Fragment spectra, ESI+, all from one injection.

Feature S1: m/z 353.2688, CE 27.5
67.055 / 7451 = C5H7+;
79.055 / 3940 = C6H7+;
81.071 / 8389 = C6H9+;
91.055 / 2070 = C7H7+;
93.071 / 4980 = C7H9+;
95.086 / 6421 = C7H11+;
105.070 / 1630 = C8H9+;
107.086 / 3491 = C8H11+;
109.102 / 3169 = C8H13+;
121.102 / 3330 = C9H13+;
123.117 / 1949 = C9H15+;
131.086 / 2100 = C10H11+;
135.117 / 2600 = C10H15+;
149.133 / 1970 = C11H17+;
173.133 / 1591 = C13H17+;
243.211 / 3049 = C18H27+;
261.222 / 10000 = C18H29O+ loss of C3H8O3;
353.269 / 2910 = C21H37O4+ (precursor)
Result: Tentatively the lipid MG 18:3 (C21H36O4, [M+H]+).

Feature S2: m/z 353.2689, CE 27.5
67.055 / 9048 = C5H7+;
79.055 / 4939 = C6H7+;
81.071 / 10000 = C6H9+;
91.055 / 3101 = C7H7+;
93.070 / 6138 = C7H9+;
95.086 / 7319 = C7H11+;
105.070 / 2230 = C8H9+;
107.086 / 4370 = C8H11+;
109.101 / 3870 = C8H13+;
121.102 / 3311 = C9H13+;
123.117 / 2170 = C9H15+;
131.086 / 2130 = C10H11+;
135.117 / 2991 = C10H15+;
149.133 / 2190 = C11H17+;
173.133 / 2290 = C13H17+;
243.211 / 2900 = C18H27+;
261.222 / 8408 = C18H29O+ loss of C3H8O3;
353.270 / 2681 = C21H37O4+ (precursor)
Result: Tentatively the lipid MG 18:3 (C21H36O4, [M+H]+).

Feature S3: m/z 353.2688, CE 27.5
67.055 / 6909 = C5H7+;
79.055 / 3940 = C6H7+;
81.071 / 7520 = C6H9+;
91.055 / 1990 = C7H7+;
93.071 / 5400 = C7H9+;
95.086 / 6279 = C7H11+;
107.086 / 3989 = C8H11+;
109.102 / 3540 = C8H13+;
121.102 / 3191 = C9H13+;
123.117 / 1680 = C9H15+;
131.086 / 2240 = C10H11+;
135.117 / 2430 = C10H15+;
145.101 / 1670 = C11H13+;
149.133 / 1840 = C11H17+;
173.133 / 1541 = C13H17+;
243.211 / 3049 = C18H27+;
261.222 / 10000 = C18H29O+ loss of C3H8O3;
353.269 / 3521 = C21H37O4+ (precursor)
Result: Tentatively the lipid MG 18:3 (C21H36O4, [M+H]+).

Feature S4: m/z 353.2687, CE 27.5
67.055 / 8721 = C5H7+;
79.055 / 3640 = C6H7+;
81.071 / 10000 = C6H9+;
91.055 / 1860 = C7H7+;
93.070 / 4971 = C7H9+;
95.086 / 7422 = C7H11+;
107.086 / 3401 = C8H11+;
109.102 / 3989 = C8H13+;
121.101 / 3301 = C9H13+;
123.117 / 2440 = C9H15+;
131.086 / 1940 = C10H11+;
135.117 / 2671 = C10H15+;
149.133 / 2200 = C11H17+;
163.148 / 1660 = C12H19+;
243.211 / 3140 = C18H27+;
261.221 / 9780 = C18H29O+ loss of C3H8O3;
335.258 / 1899 = C21H35O3+ loss of H2O;
353.269 / 3350 = C21H37O4+ (precursor)
Result: Tentatively the lipid MG 18:3 (C21H36O4, [M+H]+).

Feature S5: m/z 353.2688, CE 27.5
67.055 / 6899 = C5H7+;
79.055 / 4810 = C6H7+;
81.071 / 6689 = C6H9+;
91.055 / 2590 = C7H7+;
93.070 / 6460 = C7H9+;
95.086 / 5908 = C7H11+;
105.070 / 1910 = C8H9+;
107.086 / 3721 = C8H11+;
109.102 / 2469 = C8H13+;
119.086 / 1440 = C9H11+;
121.101 / 3250 = C9H13+;
131.086 / 2000 = C10H11+;
135.117 / 2240 = C10H15+;
149.133 / 2371 = C11H17+;
163.148 / 1660 = C12H19+;
173.133 / 1860 = C13H17+;
243.211 / 3679 = C18H27+;
261.221 / 10000 = C18H29O+ loss of C3H8O3
Result: Tentatively the lipid MG 18:3 (C21H36O4, [M+H]+).

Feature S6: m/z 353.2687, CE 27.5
67.055 / 7739 = C5H7+;
79.055 / 3311 = C6H7+;
81.071 / 7480 = C6H9+;
91.055 / 1510 = C7H7+;
93.070 / 5562 = C7H9+;
95.086 / 6729 = C7H11+;
105.070 / 1410 = C8H9+;
107.086 / 3350 = C8H11+;
109.102 / 2991 = C8H13+;
121.101 / 3220 = C9H13+;
123.117 / 1870 = C9H15+;
131.086 / 1840 = C10H11+;
135.117 / 3250 = C10H15+;
149.133 / 1940 = C11H17+;
173.133 / 1600 = C13H17+;
243.211 / 2430 = C18H27+;
261.222 / 10000 = C18H29O+ loss of C3H8O3;
353.271 / 3379 = C21H37O4+ (precursor)
Result: Tentatively the lipid MG 18:3 (C21H36O4, [M+H]+).

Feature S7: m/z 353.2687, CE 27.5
67.055 / 9541 = C5H7+;
79.055 / 4319 = C6H7+;
81.071 / 10000 = C6H9+;
91.055 / 1990 = C7H7+;
93.070 / 5342 = C7H9+;
95.086 / 7622 = C7H11+;
105.070 / 1479 = C8H9+;
107.086 / 3650 = C8H11+;
109.102 / 3860 = C8H13+;
121.101 / 3210 = C9H13+;
123.117 / 2090 = C9H15+;
131.086 / 1949 = C10H11+;
135.117 / 2629 = C10H15+;
149.133 / 2300 = C11H17+;
243.211 / 2671 = C18H27+;
261.221 / 9341 = C18H29O+ loss of C3H8O3;
335.258 / 1860 = C21H35O3+ loss of H2O;
353.269 / 2959 = C21H37O4+ (precursor)
Result: Tentatively the lipid MG 18:3 (C21H36O4, [M+H]+).

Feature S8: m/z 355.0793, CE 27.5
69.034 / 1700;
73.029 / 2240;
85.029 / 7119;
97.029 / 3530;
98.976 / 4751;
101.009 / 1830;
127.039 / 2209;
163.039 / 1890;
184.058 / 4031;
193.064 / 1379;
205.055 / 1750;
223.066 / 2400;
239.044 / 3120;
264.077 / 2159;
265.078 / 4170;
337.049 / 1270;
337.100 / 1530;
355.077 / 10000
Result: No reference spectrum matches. No formula scored well. Low-mass fragments fit 127.039 C6H7O3+, 97.029 C5H5O2+, 85.029 C4H5O2+, 73.029 C3H5O2+, 69.034 C4H5O+.

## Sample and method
Species named by the depositors: Osmanthus fragrans
Instrument: Q Exactive
Title: Reference metabolome of Osmanthus fragrans, several tissues, redundant spectra removed
